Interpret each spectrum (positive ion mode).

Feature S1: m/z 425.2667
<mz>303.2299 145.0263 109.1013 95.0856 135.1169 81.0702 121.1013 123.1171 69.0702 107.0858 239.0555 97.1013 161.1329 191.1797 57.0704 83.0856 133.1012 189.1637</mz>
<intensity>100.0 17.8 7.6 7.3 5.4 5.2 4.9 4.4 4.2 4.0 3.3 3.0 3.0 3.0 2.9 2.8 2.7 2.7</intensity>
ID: Ion C25H38NaO4+, likely [M+Na]+ of C25H38O4; structure open. Eluted at 406 s.
Peak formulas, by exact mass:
69.0702 C5H9+
81.0702 C6H9+
95.0856 C7H11+
109.1013 C8H13+
121.1013 C9H13+
123.1171 C9H15+
135.1169 C10H15+
145.0263 C7H6NaO2+
303.2299 C18H32NaO2+

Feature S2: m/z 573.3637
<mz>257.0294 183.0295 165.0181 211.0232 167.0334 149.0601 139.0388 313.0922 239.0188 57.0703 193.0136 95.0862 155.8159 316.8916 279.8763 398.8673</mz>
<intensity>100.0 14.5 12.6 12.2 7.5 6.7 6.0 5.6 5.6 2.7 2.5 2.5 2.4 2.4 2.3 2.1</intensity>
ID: Tentative composition C30H53O10+. This ion alone may not settle the call. Eluted at 413 s.
Peak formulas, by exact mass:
139.0388 C7H7O3+
149.0601 C9H9O2+
165.0181 C8H5O4+
167.0334 C8H7O4+
183.0295 C8H7O5+
211.0232 C9H7O6+
239.0188 C10H7O7+
257.0294 C10H9O8+
313.0922 C14H17O8+

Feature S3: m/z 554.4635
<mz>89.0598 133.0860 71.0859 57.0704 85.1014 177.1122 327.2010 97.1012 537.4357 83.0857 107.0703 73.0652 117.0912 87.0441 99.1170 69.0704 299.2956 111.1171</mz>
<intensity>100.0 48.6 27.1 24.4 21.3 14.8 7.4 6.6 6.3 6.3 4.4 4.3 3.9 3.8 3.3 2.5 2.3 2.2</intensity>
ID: Tentatively CCCCCCCCCCCCCCCOCCOCCOCCOCCOCCOCCOCCO or a related isomer (C29H60O8, [M+NH4]+). Eluted at 401 s.
Candidates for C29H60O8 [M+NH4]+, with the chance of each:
0.65 CCCCCCCCCCCCCCCOCCOCCOCCOCCOCCOCCOCCO
0.35 none of these
Peak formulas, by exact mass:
57.0704 C4H9+
71.0859 C5H11+
73.0652 C4H9O+
83.0857 C6H11+
85.1014 C6H13+
97.1012 C7H13+
107.0703 C4H11O3+
327.2010 C14H31O8+
537.4357 C29H61O8+

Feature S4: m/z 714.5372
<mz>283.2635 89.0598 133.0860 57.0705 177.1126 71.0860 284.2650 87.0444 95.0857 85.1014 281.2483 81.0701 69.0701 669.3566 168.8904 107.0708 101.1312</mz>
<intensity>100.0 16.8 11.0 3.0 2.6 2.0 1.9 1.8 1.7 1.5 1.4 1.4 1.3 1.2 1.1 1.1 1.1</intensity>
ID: Likely CCCCCCCCCCCCCCCC(=O)OCCOCCOCCOCCOCCOCCOCCOCCOCCOCCO or a close isomer (C36H72O12, [M+NH4]+). Likely class: Fatty Acyls. Eluted at 396 s.
Candidates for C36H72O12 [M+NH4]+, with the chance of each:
0.72 CCCCCCCCCCCCCCCC(=O)OCCOCCOCCOCCOCCOCCOCCOCCOCCOCCO
0.28 none of these
Peak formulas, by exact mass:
89.0598 C4H9O2+
133.0860 C6H13O3+
283.2635 C18H35O2+

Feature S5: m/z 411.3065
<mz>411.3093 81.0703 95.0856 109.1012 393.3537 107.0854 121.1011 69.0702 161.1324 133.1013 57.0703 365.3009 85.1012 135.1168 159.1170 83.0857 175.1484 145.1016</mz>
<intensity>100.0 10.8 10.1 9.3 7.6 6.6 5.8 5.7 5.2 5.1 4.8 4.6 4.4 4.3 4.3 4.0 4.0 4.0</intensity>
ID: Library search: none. Ranked ion formulas (unconfirmed): C19H43N2O7+ 0.19. Mass differences fit CH2O2 to 365.3009. Fragments with one fitting formula: 161.1324 C12H17+, 159.1170 C12H15+, 145.1016 C11H13+, 135.1168 C10H15+, 133.1013 C10H13+, 121.1011 C9H13+, 109.1012 C8H13+, 107.0854 C8H11+, 95.0856 C7H11+, 85.1012 C6H13+, 83.0857 C6H11+, 81.0703 C6H9+, 69.0702 C5H9+, 57.0703 C4H9+. Eluted at 404 s.

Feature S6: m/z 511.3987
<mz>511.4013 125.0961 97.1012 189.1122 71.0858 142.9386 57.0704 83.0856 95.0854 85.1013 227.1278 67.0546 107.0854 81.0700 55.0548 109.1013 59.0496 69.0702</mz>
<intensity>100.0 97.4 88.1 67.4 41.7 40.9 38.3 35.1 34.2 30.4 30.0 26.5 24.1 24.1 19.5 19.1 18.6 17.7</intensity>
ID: Tentative composition C30H55O6+. Likely class: Glycerolipids. Eluted at 430 s.
Peak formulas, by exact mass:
55.0548 C4H7+
57.0704 C4H9+
59.0496 C3H7O+
67.0546 C5H7+
69.0702 C5H9+
71.0858 C5H11+
81.0700 C6H9+
83.0856 C6H11+
85.1013 C6H13+
95.0854 C7H11+
97.1012 C7H13+
107.0854 C8H11+
109.1013 C8H13+
125.0961 C8H13O+
189.1122 C9H17O4+
227.1278 C12H19O4+
511.4013 C30H55O6+ (precursor)

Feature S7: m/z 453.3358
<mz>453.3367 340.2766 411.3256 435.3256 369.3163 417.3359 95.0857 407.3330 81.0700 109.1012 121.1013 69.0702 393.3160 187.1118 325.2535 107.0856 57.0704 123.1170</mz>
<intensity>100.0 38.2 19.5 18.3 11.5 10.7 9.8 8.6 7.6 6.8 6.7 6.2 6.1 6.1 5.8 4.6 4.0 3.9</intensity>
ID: Tentative composition C28H46NaO3+. This ion alone may not settle the call. Eluted at 392 s.
Peak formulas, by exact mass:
57.0704 C4H9+
69.0702 C5H9+
81.0700 C6H9+
95.0857 C7H11+
107.0856 C8H11+
109.1012 C8H13+
121.1013 C9H13+
123.1170 C9H15+
187.1118 C13H15O+
325.2535 C23H33O+
340.2766 C24H36O+•
369.3163 C26H41O+
393.3160 C28H41O+
411.3256 C28H43O2+
417.3359 C27H45O3+
453.3367 C28H46NaO3+ (precursor)

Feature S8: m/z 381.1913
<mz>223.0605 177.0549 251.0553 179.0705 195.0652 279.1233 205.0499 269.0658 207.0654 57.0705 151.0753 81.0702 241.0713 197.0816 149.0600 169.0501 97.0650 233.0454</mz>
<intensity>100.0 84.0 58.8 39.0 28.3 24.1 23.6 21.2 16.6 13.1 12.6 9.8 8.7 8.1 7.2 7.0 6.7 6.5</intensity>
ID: Tentative composition C20H29O7+. Eluted at 397 s.
Peak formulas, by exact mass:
57.0705 C4H9+
81.0702 C6H9+
97.0650 C6H9O+
149.0600 C9H9O2+
151.0753 C9H11O2+
169.0501 C8H9O4+
177.0549 C10H9O3+
179.0705 C10H11O3+
195.0652 C10H11O4+
197.0816 C10H13O4+
205.0499 C11H9O4+
207.0654 C11H11O4+
223.0605 C11H11O5+
241.0713 C11H13O6+
251.0553 C12H11O6+
269.0658 C12H13O7+
279.1233 C15H19O5+

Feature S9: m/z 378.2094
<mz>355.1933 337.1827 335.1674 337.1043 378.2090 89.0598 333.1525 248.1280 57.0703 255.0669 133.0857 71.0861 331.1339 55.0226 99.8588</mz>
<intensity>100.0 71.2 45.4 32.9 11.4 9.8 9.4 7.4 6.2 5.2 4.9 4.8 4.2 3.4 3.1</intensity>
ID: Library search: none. No confident formula. Fragments with one fitting formula: 89.0598 C4H9O2+, 57.0703 C4H9+. Eluted at 407 s.

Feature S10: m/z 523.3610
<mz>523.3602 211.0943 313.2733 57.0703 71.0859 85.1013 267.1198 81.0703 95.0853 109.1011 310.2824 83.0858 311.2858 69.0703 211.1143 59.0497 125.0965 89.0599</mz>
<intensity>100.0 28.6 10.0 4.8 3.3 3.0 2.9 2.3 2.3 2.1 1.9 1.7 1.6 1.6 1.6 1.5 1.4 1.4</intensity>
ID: Tentative composition C28H52NaO7+. Eluted at 406 s.
Peak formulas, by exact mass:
57.0703 C4H9+
59.0497 C3H7O+
69.0703 C5H9+
71.0859 C5H11+
81.0703 C6H9+
83.0858 C6H11+
85.1013 C6H13+
95.0853 C7H11+
109.1011 C8H13+
125.0965 C8H13O+
211.0943 C9H16NaO4+
267.1198 C12H20NaO5+
313.2733 C19H37O3+
523.3602 C28H52NaO7+ (precursor)

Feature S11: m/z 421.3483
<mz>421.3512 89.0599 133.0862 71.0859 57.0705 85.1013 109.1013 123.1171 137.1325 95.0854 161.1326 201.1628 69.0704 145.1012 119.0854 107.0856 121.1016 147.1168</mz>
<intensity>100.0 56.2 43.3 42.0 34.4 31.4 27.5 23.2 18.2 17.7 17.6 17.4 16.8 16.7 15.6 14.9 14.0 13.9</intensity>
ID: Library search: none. No confident formula. Fragments with one fitting formula: 161.1326 C12H17+, 147.1168 C11H15+, 145.1012 C11H13+, 137.1325 C10H17+, 133.0862 C6H13O3+, 123.1171 C9H15+, 121.1016 C9H13+, 119.0854 C9H11+, 109.1013 C8H13+, 107.0856 C8H11+, 95.0854 C7H11+, 89.0599 C4H9O2+, 85.1013 C6H13+, 71.0859 C5H11+, 69.0704 C5H9+, 57.0705 C4H9+. Eluted at 409 s.

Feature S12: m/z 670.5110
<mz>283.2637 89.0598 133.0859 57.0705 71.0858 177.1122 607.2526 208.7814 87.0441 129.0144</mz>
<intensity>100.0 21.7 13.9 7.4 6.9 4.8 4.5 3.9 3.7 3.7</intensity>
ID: Likely CCCCCCCCCCCCCCCC(=O)OCCOCCOCCOCCOCCOCCOCCOCCOCCO or a close isomer (C34H68O11, [M+NH4]+). Eluted at 398 s.
Candidates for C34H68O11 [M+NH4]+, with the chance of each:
0.73 CCCCCCCCCCCCCCCC(=O)OCCOCCOCCOCCOCCOCCOCCOCCOCCO
0.27 none of these
Peak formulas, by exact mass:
57.0705 C4H9+
71.0858 C5H11+
89.0598 C4H9O2+
133.0859 C6H13O3+
177.1122 C8H17O4+
283.2637 C18H35O2+

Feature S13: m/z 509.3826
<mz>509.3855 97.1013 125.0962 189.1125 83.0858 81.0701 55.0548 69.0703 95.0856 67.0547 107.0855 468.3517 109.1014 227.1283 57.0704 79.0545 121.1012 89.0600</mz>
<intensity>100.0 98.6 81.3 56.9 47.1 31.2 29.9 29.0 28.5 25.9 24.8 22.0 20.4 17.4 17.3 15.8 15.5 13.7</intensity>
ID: Tentative composition C30H53O6+. Eluted at 412 s.
Peak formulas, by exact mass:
55.0548 C4H7+
57.0704 C4H9+
67.0547 C5H7+
69.0703 C5H9+
79.0545 C6H7+
81.0701 C6H9+
83.0858 C6H11+
95.0856 C7H11+
97.1013 C7H13+
107.0855 C8H11+
109.1014 C8H13+
121.1012 C9H13+
125.0962 C8H13O+
189.1125 C9H17O4+
227.1283 C12H19O4+
509.3855 C30H53O6+ (precursor)

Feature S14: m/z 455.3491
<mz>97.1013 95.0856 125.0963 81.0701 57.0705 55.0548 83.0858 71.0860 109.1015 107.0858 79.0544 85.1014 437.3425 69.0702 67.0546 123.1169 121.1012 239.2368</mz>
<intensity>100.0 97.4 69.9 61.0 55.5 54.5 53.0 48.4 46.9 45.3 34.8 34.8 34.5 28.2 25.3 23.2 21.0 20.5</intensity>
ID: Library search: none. No confident formula. Fragments with one fitting formula: 125.0963 C8H13O+, 123.1169 C9H15+, 121.1012 C9H13+, 109.1015 C8H13+, 107.0858 C8H11+, 97.1013 C7H13+, 95.0856 C7H11+, 85.1014 C6H13+, 83.0858 C6H11+, 81.0701 C6H9+, 79.0544 C6H7+, 71.0860 C5H11+, 69.0702 C5H9+, 67.0546 C5H7+, 55.0548 C4H7+. Eluted at 410 s.

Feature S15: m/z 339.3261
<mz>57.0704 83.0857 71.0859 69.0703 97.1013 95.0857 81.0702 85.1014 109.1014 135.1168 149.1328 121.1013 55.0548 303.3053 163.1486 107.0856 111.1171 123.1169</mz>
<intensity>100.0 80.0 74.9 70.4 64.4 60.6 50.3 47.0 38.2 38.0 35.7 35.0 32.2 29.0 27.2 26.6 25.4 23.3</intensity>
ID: Tentatively 8-hydroxydocosanoic acid, CCCCCCCCCCCCCCC(O)CCCCCCC(=O)O or a related isomer (C22H44O3, [M+H-H2O]+). Likely class: Fatty Acyls. Eluted at 403 s.
Peak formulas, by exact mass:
55.0548 C4H7+
57.0704 C4H9+
69.0703 C5H9+
71.0859 C5H11+
81.0702 C6H9+
83.0857 C6H11+
85.1014 C6H13+
95.0857 C7H11+
97.1013 C7H13+
107.0856 C8H11+
109.1014 C8H13+
111.1171 C8H15+
121.1013 C9H13+
123.1169 C9H15+
135.1168 C10H15+
149.1328 C11H17+
163.1486 C12H19+
303.3053 C22H39+

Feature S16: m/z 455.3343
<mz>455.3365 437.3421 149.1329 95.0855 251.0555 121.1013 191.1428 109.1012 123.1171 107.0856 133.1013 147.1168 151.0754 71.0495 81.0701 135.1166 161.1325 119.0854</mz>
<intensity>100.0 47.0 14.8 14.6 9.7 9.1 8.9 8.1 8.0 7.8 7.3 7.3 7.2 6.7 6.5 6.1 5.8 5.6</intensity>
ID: Tentative composition C24H48NaO6+. The call may need more than this one scan. Eluted at 403 s.
Peak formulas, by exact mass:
71.0495 C4H7O+
81.0701 C6H9+
95.0855 C7H11+
107.0856 C8H11+
109.1012 C8H13+
119.0854 C9H11+
121.1013 C9H13+
123.1171 C9H15+
133.1013 C10H13+
135.1166 C10H15+
147.1168 C11H15+
149.1329 C11H17+
151.0754 C9H11O2+
161.1325 C12H17+
191.1428 C13H19O+
455.3365 C24H48NaO6+ (precursor)

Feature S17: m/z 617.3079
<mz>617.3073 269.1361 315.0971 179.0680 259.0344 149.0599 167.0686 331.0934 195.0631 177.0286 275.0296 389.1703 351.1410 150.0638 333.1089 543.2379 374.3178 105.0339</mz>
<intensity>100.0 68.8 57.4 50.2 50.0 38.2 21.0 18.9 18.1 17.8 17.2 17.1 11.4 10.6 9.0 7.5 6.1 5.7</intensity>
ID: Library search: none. No confident formula. Eluted at 393 s.

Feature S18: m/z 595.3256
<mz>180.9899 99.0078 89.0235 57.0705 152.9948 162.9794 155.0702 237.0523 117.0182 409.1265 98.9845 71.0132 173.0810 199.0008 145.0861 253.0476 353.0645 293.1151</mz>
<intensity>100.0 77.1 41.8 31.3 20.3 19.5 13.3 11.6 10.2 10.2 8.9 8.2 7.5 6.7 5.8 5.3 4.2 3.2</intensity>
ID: Tentative composition C28H52O11P+. Eluted at 394 s.
Peak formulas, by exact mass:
57.0705 C4H9+
71.0132 C3H3O2+
89.0235 C3H5O3+
98.9845 H4O4P+
99.0078 C4H3O3+
117.0182 C4H5O4+
145.0861 C7H13O3+
152.9948 C3H6O5P+
155.0702 C8H11O3+
162.9794 C4H4O5P+
173.0810 C8H13O4+
180.9899 C4H6O6P+
199.0008 C4H8O7P+
237.0523 C8H14O6P+
253.0476 C8H14O7P+
353.0645 C12H18O10P+
409.1265 C16H26O10P+

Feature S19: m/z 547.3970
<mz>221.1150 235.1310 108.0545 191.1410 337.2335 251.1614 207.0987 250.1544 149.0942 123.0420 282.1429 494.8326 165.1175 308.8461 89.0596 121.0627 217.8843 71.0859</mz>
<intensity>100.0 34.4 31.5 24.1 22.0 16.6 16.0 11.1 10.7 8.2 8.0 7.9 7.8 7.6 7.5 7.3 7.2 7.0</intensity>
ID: Tentative composition C31H56NaO6+. This ion alone may not settle the call. Eluted at 419 s.
Peak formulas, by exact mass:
71.0859 C5H11+
121.0627 C6H10NaO+
123.0420 C5H8NaO2+
149.0942 C8H14NaO+
191.1410 C11H20NaO+
207.0987 C10H16NaO3+
221.1150 C11H18NaO3+
235.1310 C12H20NaO3+
251.1614 C13H24NaO3+

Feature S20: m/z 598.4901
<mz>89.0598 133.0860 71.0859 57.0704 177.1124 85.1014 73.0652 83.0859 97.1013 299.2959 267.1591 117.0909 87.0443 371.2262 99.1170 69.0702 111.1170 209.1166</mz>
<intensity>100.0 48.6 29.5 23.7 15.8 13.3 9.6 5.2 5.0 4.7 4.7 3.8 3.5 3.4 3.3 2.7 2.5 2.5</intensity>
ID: Tentatively CCCCCCCCCCCCCCCOCCOCCOCCOCCOCCOCCOCCOCCO or a related isomer (C31H64O9, [M+NH4]+). Likely class: Organooxygen compounds. Eluted at 400 s.
Candidates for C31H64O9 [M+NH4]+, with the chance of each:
0.64 CCCCCCCCCCCCCCCOCCOCCOCCOCCOCCOCCOCCOCCO
0.36 none of these
Peak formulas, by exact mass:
57.0704 C4H9+
71.0859 C5H11+
73.0652 C4H9O+
83.0859 C6H11+
85.1014 C6H13+
97.1013 C7H13+
267.1591 C15H23O4+

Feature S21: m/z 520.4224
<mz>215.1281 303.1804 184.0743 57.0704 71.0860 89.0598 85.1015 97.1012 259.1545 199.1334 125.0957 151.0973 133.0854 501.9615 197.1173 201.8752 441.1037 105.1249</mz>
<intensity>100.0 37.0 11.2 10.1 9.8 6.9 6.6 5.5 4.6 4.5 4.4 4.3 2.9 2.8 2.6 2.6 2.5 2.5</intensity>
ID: Tentative composition C28H58NO7+. Eluted at 393 s.
Peak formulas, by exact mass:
57.0704 C4H9+
71.0860 C5H11+
85.1015 C6H13+
97.1012 C7H13+
125.0957 C8H13O+
151.0973 C6H15O4+
199.1334 C11H19O3+
215.1281 C11H19O4+
259.1545 C13H23O5+

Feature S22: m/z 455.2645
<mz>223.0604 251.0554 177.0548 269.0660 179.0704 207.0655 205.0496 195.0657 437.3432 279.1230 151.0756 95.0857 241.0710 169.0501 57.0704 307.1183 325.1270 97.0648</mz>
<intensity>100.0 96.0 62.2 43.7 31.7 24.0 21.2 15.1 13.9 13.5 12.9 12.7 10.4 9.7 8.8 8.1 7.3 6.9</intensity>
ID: Tentative composition C24H39O8+. Eluted at 397 s.
Peak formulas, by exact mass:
57.0704 C4H9+
95.0857 C7H11+
97.0648 C6H9O+
151.0756 C9H11O2+
169.0501 C8H9O4+
177.0548 C10H9O3+
179.0704 C10H11O3+
195.0657 C10H11O4+
205.0496 C11H9O4+
207.0655 C11H11O4+
223.0604 C11H11O5+
241.0710 C11H13O6+
269.0660 C12H13O7+
279.1230 C15H19O5+

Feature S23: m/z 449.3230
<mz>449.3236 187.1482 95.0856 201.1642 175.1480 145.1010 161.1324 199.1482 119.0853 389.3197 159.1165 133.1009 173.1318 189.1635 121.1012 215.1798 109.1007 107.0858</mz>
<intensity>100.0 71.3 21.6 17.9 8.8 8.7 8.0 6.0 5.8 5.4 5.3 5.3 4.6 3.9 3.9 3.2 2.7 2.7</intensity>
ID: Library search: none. Ranked ion formulas (unconfirmed): C22H45N2O7+ 0.26. Fragments with one fitting formula: 161.1324 C12H17+, 159.1165 C12H15+, 145.1010 C11H13+, 133.1009 C10H13+, 121.1012 C9H13+, 119.0853 C9H11+, 95.0856 C7H11+. Eluted at 411 s.

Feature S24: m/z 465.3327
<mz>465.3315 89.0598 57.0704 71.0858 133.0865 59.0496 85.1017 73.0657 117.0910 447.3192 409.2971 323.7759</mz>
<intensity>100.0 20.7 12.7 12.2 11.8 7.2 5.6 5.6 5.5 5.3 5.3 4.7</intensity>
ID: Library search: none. No confident formula. Fragments with one fitting formula: 133.0865 C6H13O3+, 117.0910 C6H13O2+, 89.0598 C4H9O2+, 85.1017 C6H13+, 71.0858 C5H11+, 59.0496 C3H7O+, 57.0704 C4H9+. Eluted at 416 s.

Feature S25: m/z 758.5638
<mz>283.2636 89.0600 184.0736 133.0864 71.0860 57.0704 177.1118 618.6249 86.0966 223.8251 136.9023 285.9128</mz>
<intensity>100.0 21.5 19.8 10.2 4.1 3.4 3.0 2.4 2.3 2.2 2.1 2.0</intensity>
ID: Likely CCCCCCCCCCCCCCCC(=O)OCCOCCOCCOCCOCCOCCOCCOCCOCCOCCOCCO or a close isomer (C38H76O13, [M+NH4]+). Eluted at 395 s.
Candidates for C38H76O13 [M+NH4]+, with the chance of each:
0.74 CCCCCCCCCCCCCCCC(=O)OCCOCCOCCOCCOCCOCCOCCOCCOCCOCCOCCO
0.26 none of these
Peak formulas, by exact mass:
71.0860 C5H11+
89.0600 C4H9O2+
133.0864 C6H13O3+
184.0736 C9H12O4+•
283.2636 C18H35O2+

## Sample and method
Organism: Homo sapiens
Instrument: Q Exactive
Extract: methanol-water (4:1)
Method: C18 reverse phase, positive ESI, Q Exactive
Time: day 13
Treatment: bacteriophage therapy with antibiotics
Clinical group: Staphylococcus aureus device infection
Material: saliva swab
Title: Bacteriophage
